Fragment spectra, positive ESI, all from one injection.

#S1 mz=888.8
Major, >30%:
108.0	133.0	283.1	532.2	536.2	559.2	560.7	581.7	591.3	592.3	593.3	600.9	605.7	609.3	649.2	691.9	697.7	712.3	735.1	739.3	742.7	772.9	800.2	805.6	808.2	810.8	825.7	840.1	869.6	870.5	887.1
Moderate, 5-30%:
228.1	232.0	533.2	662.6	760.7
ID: Best ion formula, uncertain: C56H106NO6+. Eluted at 3.9 min.

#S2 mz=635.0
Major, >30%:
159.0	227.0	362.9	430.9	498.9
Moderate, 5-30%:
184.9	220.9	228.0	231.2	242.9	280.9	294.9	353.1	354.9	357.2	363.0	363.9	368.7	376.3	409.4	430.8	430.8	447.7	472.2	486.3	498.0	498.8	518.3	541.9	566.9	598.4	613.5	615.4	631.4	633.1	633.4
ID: Reads as inorganic or metal-containing ion. Eluted at 10.3 min.

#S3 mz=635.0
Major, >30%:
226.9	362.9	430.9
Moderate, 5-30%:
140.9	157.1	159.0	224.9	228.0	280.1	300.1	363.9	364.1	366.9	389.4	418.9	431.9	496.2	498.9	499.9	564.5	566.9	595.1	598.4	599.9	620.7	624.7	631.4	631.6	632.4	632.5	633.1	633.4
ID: Reads as inorganic or metal-containing ion. Eluted at 10.8 min.

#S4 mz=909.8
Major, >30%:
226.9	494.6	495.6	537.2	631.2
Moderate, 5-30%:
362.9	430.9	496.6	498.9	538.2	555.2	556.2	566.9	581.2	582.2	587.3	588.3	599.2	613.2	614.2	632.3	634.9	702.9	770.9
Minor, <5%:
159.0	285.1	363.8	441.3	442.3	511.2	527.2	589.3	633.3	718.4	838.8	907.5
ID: Best ion formula, uncertain: C59H105O6+. This ion alone may not settle the call. Eluted at 11.0 min.

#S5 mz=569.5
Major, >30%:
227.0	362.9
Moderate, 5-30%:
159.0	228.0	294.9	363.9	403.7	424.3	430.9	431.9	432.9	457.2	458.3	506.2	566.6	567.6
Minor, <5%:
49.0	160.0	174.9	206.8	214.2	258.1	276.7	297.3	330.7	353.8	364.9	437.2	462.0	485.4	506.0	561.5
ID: Reads as inorganic or metal-containing ion. Eluted at 11.3 min.

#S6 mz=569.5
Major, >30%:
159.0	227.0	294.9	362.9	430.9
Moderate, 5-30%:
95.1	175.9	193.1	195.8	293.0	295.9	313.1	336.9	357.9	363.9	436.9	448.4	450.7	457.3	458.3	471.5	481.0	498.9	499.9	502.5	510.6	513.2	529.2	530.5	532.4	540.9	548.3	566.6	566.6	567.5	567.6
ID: Reads as inorganic or metal-containing ion. A better scan would help confirm this. Eluted at 11.3 min.

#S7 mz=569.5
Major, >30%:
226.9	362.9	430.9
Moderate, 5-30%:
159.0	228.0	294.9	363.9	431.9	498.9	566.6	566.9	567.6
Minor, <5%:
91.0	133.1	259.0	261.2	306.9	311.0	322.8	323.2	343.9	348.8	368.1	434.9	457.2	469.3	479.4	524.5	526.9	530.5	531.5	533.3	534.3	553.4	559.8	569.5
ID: Reads as inorganic or metal-containing ion. Eluted at 11.6 min.

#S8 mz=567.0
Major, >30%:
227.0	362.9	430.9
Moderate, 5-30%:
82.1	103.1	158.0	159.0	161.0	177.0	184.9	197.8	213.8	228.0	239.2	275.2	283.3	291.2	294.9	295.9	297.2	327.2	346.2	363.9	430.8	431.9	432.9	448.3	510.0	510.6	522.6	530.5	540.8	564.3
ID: Reads as inorganic or metal-containing ion. A better scan would help confirm this. Eluted at 11.7 min.

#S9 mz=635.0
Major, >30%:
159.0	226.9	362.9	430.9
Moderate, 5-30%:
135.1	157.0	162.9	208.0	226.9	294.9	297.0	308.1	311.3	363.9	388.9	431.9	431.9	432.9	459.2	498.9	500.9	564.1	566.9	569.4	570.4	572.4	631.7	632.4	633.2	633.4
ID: Reads as inorganic or metal-containing ion. Eluted at 12.1 min.

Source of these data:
Species: Cyanobacteria
Instrument: maXis
Preparation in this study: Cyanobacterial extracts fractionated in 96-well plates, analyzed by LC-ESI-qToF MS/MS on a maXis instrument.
Method: LC-ESI-qToF MS/MS, maXis
Title: Cyanobacteria
MassIVE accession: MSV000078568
